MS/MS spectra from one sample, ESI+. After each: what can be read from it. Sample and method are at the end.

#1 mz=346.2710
	67.054 ... 27 C5H7+
	72.044 ... 100 C3H6NO+
	79.053 ... 35 C6H7+
	81.069 ... 21 C6H9+
	91.053 ... 48 C7H7+
	93.069 ... 27 C7H9+
	105.069 ... 32 C8H9+
	119.084 ... 18 C9H11+
	131.084 ... 27 C10H11+
	346.269 ... 24
Annotation: Best ion formula, uncertain: C22H36NO2+. A better scan would help confirm this. (p = 0.85). Retention 415 s.

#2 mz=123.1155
	55.054 ... 7 C4H7+
	67.054 ... 27 C5H7+
	79.053 ... 8 C6H7+
	81.069 ... 100 C6H9+
	95.085 ... 7 C7H11+
	123.115 ... 22 C9H15+ (precursor)
Annotation: Best ion formula, uncertain: C9H15+. A better scan would help confirm this. (p = 0.88). Retention 424 s.

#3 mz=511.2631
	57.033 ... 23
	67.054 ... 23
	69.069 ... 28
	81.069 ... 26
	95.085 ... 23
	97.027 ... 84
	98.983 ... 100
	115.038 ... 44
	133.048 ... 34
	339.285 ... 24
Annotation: Small ions: 69.069 C5H9+, 57.033 C3H5O+. No formula scored well. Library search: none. Retention 420 s.

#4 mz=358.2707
	58.028 ... 62 C2H4NO+
	67.054 ... 52 C5H7+
	79.053 ... 81 C6H7+
	81.069 ... 46 C6H9+
	91.053 ... 100 C7H7+
	93.069 ... 64 C7H9+
	105.069 ... 68 C8H9+
	117.069 ... 44 C9H9+
	119.084 ... 50 C9H11+
	131.084 ... 59 C10H11+
Annotation: Best ion formula, uncertain: C23H36NO2+. A better scan would help confirm this. (p = 0.70). Retention 411 s.

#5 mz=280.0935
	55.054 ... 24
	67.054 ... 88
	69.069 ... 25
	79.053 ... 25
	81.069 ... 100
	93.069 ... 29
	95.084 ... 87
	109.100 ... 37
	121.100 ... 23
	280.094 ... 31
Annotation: Formula candidates: C12H14N3O5+ (score 0.53, explains 77%). Top candidate: [M+H]+ of C12H13N3O5. Assuming C12H14N3O5+: peaks explained: 121.100 C9H13+, 95.084 C7H11+, 93.069 C7H9+, 81.069 C6H9+, 79.053 C6H7+, 69.069 C5H9+, 67.054 C5H7+, 55.054 C4H7+. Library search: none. Retention 428 s.

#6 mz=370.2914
	57.070 ... 17 C4H9+
	70.064 ... 100 C4H8N+
	72.080 ... 53 C4H10N+
	81.069 ... 16 C6H9+
	90.054 ... 28 C3H8NO2+
	114.101 ... 39
	116.069 ... 63 C5H10NO2+
	310.304 ... 22
	311.311 ... 19
	352.281 ... 27 C21H38NO3+
Annotation: Composition C21H40NO4+; not identified further. A better scan would help confirm this. (p = 0.91). Retention 408 s.

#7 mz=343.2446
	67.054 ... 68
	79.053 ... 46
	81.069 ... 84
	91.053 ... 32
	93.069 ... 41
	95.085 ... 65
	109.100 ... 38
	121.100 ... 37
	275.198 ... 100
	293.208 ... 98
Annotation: Formula candidates: C19H35O5+ (score 0.76, explains 100%). Top candidate: [M+H]+ of C19H34O5. Assuming C19H35O5+: main product ions: 293.208 C18H29O3+, 275.198 C18H27O2+, 121.100 C9H13+, 109.100 C8H13+, 95.085 C7H11+, 93.069 C7H9+, 91.053 C7H7+, 81.069 C6H9+, 79.053 C6H7+, 67.054 C5H7+. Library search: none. Retention 412 s.

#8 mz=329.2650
	67.054 ... 80 C5H7+
	69.069 ... 28 C5H9+
	81.069 ... 100 C6H9+
	93.069 ... 28 C7H9+
	95.085 ... 93 C7H11+
	109.100 ... 44 C8H13+
	121.100 ... 25 C9H13+
	123.116 ... 23 C9H15+
	261.219 ... 28 C18H29O+
	279.229 ... 70 C18H31O2+
Annotation: Best ion formula, uncertain: C19H37O4+. This ion alone may not settle the call. (p = 0.87). Retention 425 s.

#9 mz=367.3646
	55.054 ... 5 C4H7+
	67.054 ... 4
	69.069 ... 15 C5H9+
	81.069 ... 4 C6H9+
	83.085 ... 5 C6H11+
	86.096 ... 100 C5H12N+
	95.084 ... 4
	103.122 ... 5 C5H15N2+
	350.339 ... 7 C23H44NO+
	367.365 ... 69 C23H47N2O+ (precursor)
Annotation: A weak lead: FA 18:1 amide of cadaverine, C23H46N2O, [M+H]+. A better scan would help confirm this. (p = 0.57). Retention 412 s.

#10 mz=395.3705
	69.069 ... 8 C5H9+
	72.080 ... 36 C4H10N+
	83.085 ... 7 C6H11+
	95.085 ... 6 C7H11+
	97.075 ... 8 C5H9N2+
	114.101 ... 27 C5H12N3+
	335.338 ... 9 C22H43N2+
	336.322 ... 25 C22H42NO+
	378.344 ... 8 C23H44N3O+
	395.370 ... 100 C23H47N4O+ (precursor)
Annotation: C23H47N4O+; most likely C23H46N4O as [M+H]+. No structure assigned. A better scan would help confirm this. (p = 0.80). Retention 414 s.

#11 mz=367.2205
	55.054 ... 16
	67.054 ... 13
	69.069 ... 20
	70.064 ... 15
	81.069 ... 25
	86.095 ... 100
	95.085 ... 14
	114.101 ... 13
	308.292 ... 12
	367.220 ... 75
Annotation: Small ions: 86.095 C5H12N+, 70.064 C4H8N+, 69.069 C5H9+, 55.054 C4H7+. Possible markers: 86.095 (leucine or isoleucine immonium). No formula scored well. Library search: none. Retention 427 s.

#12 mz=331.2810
	55.054 ... 70 C4H7+
	67.054 ... 51 C5H7+
	69.069 ... 100 C5H9+
	81.069 ... 83 C6H9+
	83.085 ... 69 C6H11+
	95.085 ... 79 C7H11+
	97.100 ... 65 C7H13+
	109.100 ... 50 C8H13+
	263.234 ... 44 C18H31O+
	281.244 ... 36
Annotation: Tentatively methyl 10,18-dihydroxyoctadecanoate, COC(=O)CCCCCCCCC(O)CCCCCCCCO or a related isomer (C19H38O4, [M+H]+). Class: Fatty Acyls. (p = 0.51). Retention 408 s.
Possible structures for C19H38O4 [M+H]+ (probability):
- methyl 9,18-dihydroxyoctadecanoate, COC(=O)CCCCCCCC(O)CCCCCCCCCO, p=0.18
- methyl 10,18-dihydroxyoctadecanoate, COC(=O)CCCCCCCCC(O)CCCCCCCCO, p=0.16
- methyl 9,10-dihydroxyoctadecanoate, CCCCCCCCC(O)C(O)CCCCCCCC(=O)OC, p=0.04
- something else, p=0.62

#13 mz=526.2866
	57.070 ... 18 C4H9+
	62.060 ... 19 C2H8NO+
	67.054 ... 33 C5H7+
	79.053 ... 25 C6H7+
	81.069 ... 27 C6H9+
	91.053 ... 39 C7H7+
	93.069 ... 24 C7H9+
	105.069 ... 23 C8H9+
	184.168 ... 91 C11H22NO+
	385.270 ... 100
Annotation: Composition C27H45NO7P+; not identified further. (p = 1.00). Retention 428 s.

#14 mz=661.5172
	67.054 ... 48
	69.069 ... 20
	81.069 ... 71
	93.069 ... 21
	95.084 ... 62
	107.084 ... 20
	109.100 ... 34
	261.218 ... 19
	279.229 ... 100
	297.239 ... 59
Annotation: Small ions: 69.069 C5H9+. Formula candidates: C44H69O4+ (score 0.32, explains 93%). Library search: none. Retention 423 s.

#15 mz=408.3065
	81.069 ... 10 C6H9+
	93.069 ... 10 C7H9+
	95.084 ... 10 C7H11+
	107.084 ... 11 C8H11+
	133.100 ... 11 C10H13+
	213.162 ... 10 C16H21+
	337.249 ... 28 C24H33O+
	355.259 ... 100 C24H35O2+
	373.269 ... 52
	408.301 ... 15
Annotation: Tentatively 7alpha-hydroxy-3-oxo-5beta-cholan-24-oate, CC(CCC(=O)O)C1CCC2C3C(O)CC4CC(=O)CCC4(C)C3CCC12C or a related isomer (C24H38O4, [M+NH4]+). (p = 0.66). Retention 405 s.
Possible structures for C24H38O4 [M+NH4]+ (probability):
- Apocholic acid, CC(CCC(=O)O)C1CCC2=C3CCC4CC(O)CCC4(C)C3CC(O)C21C, p=0.30
- 7alpha-hydroxy-3-oxo-5beta-cholan-24-oate, CC(CCC(=O)O)C1CCC2C3C(O)CC4CC(=O)CCC4(C)C3CCC12C, p=0.12
- something else, p=0.58

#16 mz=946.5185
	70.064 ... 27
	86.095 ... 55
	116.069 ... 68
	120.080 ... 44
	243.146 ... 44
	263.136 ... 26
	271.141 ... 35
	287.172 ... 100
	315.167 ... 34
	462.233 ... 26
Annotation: Small ions: 116.069 C5H10NO2+, 86.095 C5H12N+, 70.064 C4H8N+. Possible markers: 86.095 (leucine or isoleucine immonium), 70.064 (proline immonium). No formula scored well. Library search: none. Retention 406 s.

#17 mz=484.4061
	55.054 ... 5 C4H7+
	70.064 ... 4
	72.080 ... 30 C4H10N+
	84.080 ... 100 C5H10N+
	129.101 ... 4
	130.085 ... 11 C6H12NO2+
	147.111 ... 6 C6H15N2O2+
	385.339 ... 18 C22H45N2O3+
	484.406 ... 44 C27H54N3O4+ (precursor)
Annotation: C27H54N3O4+; most likely C27H53N3O4 as [M+H]+. No structure assigned. A better scan would help confirm this. (p = 0.84). Retention 405 s.

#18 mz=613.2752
	126.021 ... 73 C2H8NO3S+
	145.100 ... 13 C11H13+
	199.146 ... 14
	209.130 ... 22
	227.141 ... 19
	319.238 ... 18
	337.248 ... 34
	462.262 ... 100
	480.272 ... 56
	498.282 ... 43
Annotation: Tentatively 3-Sulfocholyltaurine, CC(CCC(=O)NCCS(=O)(=O)O)C1CCC2C3C(O)CC4CC(OS(=O)(=O)O)CCC4(C)C3CC(O)C12C or a related isomer (C26H45NO10S2, [M+NH4]+). (p = 0.52). Retention 425 s.
Possible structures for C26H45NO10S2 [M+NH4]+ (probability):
- 3-Sulfocholyltaurine, CC(CCC(=O)NCCS(=O)(=O)O)C1CCC2C3C(O)CC4CC(OS(=O)(=O)O)CCC4(C)C3CC(O)C12C, p=0.26
- CC(CCC(=O)NCCS(=O)(=O)O)C1CCC2C3C(OS(=O)(=O)O)CC4CC(O)CCC4(C)C3CC(O)C12C, p=0.16
- something else, p=0.58

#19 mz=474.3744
	60.080 ... 12 C3H10N+
	73.028 ... 7 C3H5O2+
	86.096 ... 8 C5H12N+
	104.106 ... 100 C5H14NO+
	128.105 ... 10 C7H14NO+
	132.101 ... 15 C6H14NO2+
	170.116 ... 6 C9H16NO2+
	438.295 ... 19
	456.307 ... 17
	474.374 ... 65 C26H52NO6+ (precursor)
Annotation: Best ion formula, uncertain: C26H52NO6+. A better scan would help confirm this. (p = 0.74). Retention 419 s.

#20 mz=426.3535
	57.033 ... 5 C3H5O+
	57.070 ... 8 C4H9+
	60.080 ... 11 C3H10N+
	62.059 ... 6 C2H8NO+
	69.069 ... 5 C5H9+
	71.085 ... 6 C5H11+
	81.069 ... 5 C6H9+
	85.027 ... 100 C4H5O2+
	285.239 ... 33 C17H33O3+
	426.353 ... 62 C25H48NO4+ (precursor)
Annotation: Composition C25H48NO4+; not identified further. A better scan would help confirm this. (p = 0.90). Retention 421 s.

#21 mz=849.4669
	86.096 ... 63 C5H12N+
	91.053 ... 29 C7H7+
	112.111 ... 21 C7H14N+
	116.070 ... 26 C5H10NO2+
	243.146 ... 44
	259.177 ... 32
	271.141 ... 30
	287.172 ... 100
	315.166 ... 30
	480.244 ... 94
Annotation: Best ion formula, uncertain: C45H65N6O10+. (p = 0.52). Retention 409 s.

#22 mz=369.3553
	57.070 ... 11 C4H9+
	71.085 ... 10 C5H11+
	72.080 ... 36 C4H10N+
	95.085 ... 6 C7H11+
	97.075 ... 9 C5H9N2+
	114.101 ... 29 C5H12N3+
	309.323 ... 13 C20H41N2+
	310.307 ... 30 C20H40NO+
	352.328 ... 10
	369.354 ... 100 C21H45N4O+ (precursor)
Annotation: C21H45N4O+; most likely C21H44N4O as [M+H]+. No structure assigned. A better scan would help confirm this. (p = 0.87). Retention 408 s.
Possible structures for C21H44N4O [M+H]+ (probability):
- N-[4-(diaminomethylideneamino)butyl]hexadecanamide, CCCCCCCCCCCCCCCC(=O)NCCCCN=C(N)N, p=0.15
- something else, p=0.85

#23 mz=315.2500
	55.054 ... 27 C4H7+
	67.054 ... 73 C5H7+
	69.069 ... 34 C5H9+
	81.069 ... 100 C6H9+
	93.069 ... 35 C7H9+
	95.085 ... 91 C7H11+
	109.100 ... 48 C8H13+
	121.100 ... 39 C9H13+
	261.219 ... 25 C18H29O+
	279.229 ... 70 C18H31O2+
Annotation: Best ion formula, uncertain: C18H35O4+. A better scan would help confirm this. (p = 0.75). Retention 414 s.

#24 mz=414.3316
	67.054 ... 61 C5H7+
	70.065 ... 30 C4H8N+
	79.053 ... 48 C6H7+
	81.069 ... 32 C6H9+
	86.095 ... 84 C5H12N+
	91.053 ... 50 C7H7+
	93.069 ... 37 C7H9+
	105.069 ... 32 C8H9+
	119.084 ... 30 C9H11+
	414.334 ... 100 C27H44NO2+ (precursor)
Annotation: A weak lead: FA 22:6 ester of choline, C27H44NO2, [M]+. A better scan would help confirm this. (p = 0.57). Retention 411 s.

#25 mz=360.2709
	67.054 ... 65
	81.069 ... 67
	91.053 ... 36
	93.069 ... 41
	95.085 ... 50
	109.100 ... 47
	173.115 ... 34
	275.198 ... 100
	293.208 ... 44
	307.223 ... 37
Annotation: Formula candidates: C19H38NO5+ (score 0.32, explains 100%). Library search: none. Retention 415 s.

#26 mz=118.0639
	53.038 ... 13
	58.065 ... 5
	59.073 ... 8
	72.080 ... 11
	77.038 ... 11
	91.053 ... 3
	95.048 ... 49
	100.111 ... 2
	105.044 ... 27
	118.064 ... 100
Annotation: Composition C8H8N+; not identified further. A better scan would help confirm this. Retention 424 s.

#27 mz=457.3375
	67.054 ... 9 C5H7+
	70.064 ... 10 C4H8N+
	81.069 ... 12 C6H9+
	84.080 ... 100 C5H10N+
	91.053 ... 9 C7H7+
	93.069 ... 8 C7H9+
	95.085 ... 9 C7H11+
	130.085 ... 14 C6H12NO2+
	165.089 ... 19 C10H13O2+
	457.333 ... 15
Annotation: A weak lead: FA 22:6 amide of lysine, C28H44N2O3, [M+H]+. A better scan would help confirm this. (p = 0.55). Retention 420 s.

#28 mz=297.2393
	67.054 ... 66 C5H7+
	69.069 ... 36 C5H9+
	79.053 ... 25 C6H7+
	81.069 ... 94 C6H9+
	93.069 ... 31 C7H9+
	95.085 ... 83 C7H11+
	109.100 ... 38 C8H13+
	261.218 ... 25 C18H29O+
	279.229 ... 100 C18H31O2+
	297.240 ... 35 C18H33O3+ (precursor)
Annotation: Best ion formula, uncertain: C18H33O3+. This ion alone may not settle the call. (p = 0.86). Retention 426 s.

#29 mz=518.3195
	60.080 ... 16 C3H10N+
	67.054 ... 4
	71.072 ... 6
	86.096 ... 54 C5H12N+
	104.106 ... 100 C5H14NO+
	124.999 ... 28 C2H6O4P+
	184.072 ... 100 C5H15NO4P+
	500.308 ... 7 C26H47NO6P+
	518.319 ... 30 C26H49NO7P+ (precursor)
Annotation: C26H49NO7P+; most likely C26H48NO7P as [M+H]+. No structure assigned. (p = 0.89). Retention 412 s.

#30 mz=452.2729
	55.054 ... 23 C4H7+
	62.060 ... 37 C2H8NO+
	67.054 ... 17 C5H7+
	69.069 ... 27 C5H9+
	81.069 ... 24 C6H9+
	83.085 ... 23 C6H11+
	86.096 ... 21 C5H12N+
	95.085 ... 18 C7H11+
	104.106 ... 21 C5H14NO+
	311.254 ... 100 C19H35O3+
Annotation: Composition C21H43NO7P+; not identified further. Class: Glycerophospholipids. A better scan would help confirm this. (p = 0.97). Retention 419 s.

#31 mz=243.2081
	81.069 ... 16 C6H9+
	91.053 ... 16 C7H7+
	105.069 ... 15 C8H9+
	121.100 ... 22 C9H13+
	131.084 ... 21 C10H11+
	133.100 ... 18 C10H13+
	145.100 ... 17 C11H13+
	147.115 ... 21 C11H15+
	161.131 ... 26 C12H17+
	243.208 ... 100 C18H27+ (precursor)
Annotation: Best ion formula, uncertain: C18H27+. A better scan would help confirm this. (p = 0.79). Retention 423 s.

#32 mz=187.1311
	55.054 ... 13 C4H7+
	59.049 ... 7 C3H7O+
	67.054 ... 100 C5H7+
	81.069 ... 13 C6H9+
	83.085 ... 10 C6H11+
	95.085 ... 10 C7H11+
	109.100 ... 94 C8H13+
	119.084 ... 8 C9H11+
	155.105 ... 7 C9H15O2+
	173.115 ... 20 C9H17O3+
Annotation: C10H19O3+; most likely C10H18O3 as [M+H]+. No structure assigned. A better scan would help confirm this. (p = 0.82). Retention 423 s.
Possible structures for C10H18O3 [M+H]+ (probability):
- Methyl 9-oxononanoate, COC(=O)CCCCCCCC=O, p=0.27
- something else, p=0.73

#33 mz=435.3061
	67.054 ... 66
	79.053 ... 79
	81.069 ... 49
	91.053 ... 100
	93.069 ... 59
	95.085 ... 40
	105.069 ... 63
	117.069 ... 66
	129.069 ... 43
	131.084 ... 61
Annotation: Formula candidates: C21H43N2O7+ (score 0.20, explains 100%); C26H43O5+ (score 0.09, explains 100%). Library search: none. Retention 413 s.

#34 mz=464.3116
	67.054 ... 9 C5H7+
	79.053 ... 13 C6H7+
	81.069 ... 9 C6H9+
	91.053 ... 22 C7H7+
	93.069 ... 20 C7H9+
	105.069 ... 13 C8H9+
	119.084 ... 8 C9H11+
	121.064 ... 100 C8H9O+
	131.084 ... 7 C10H11+
	138.090 ... 15 C8H12NO+
Annotation: A weak lead: FA 22:6 amide of dopamine, C30H41NO3, [M+H]+. (p = 0.52). Retention 421 s.

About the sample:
Sample origin: Mus musculus
Mass spectrometer: Q Exactive
Material: feces
Method: Q Exactive
Strain: C57BL/6J
Data set: Hyperglycemic Gut Antibiotic Resilience
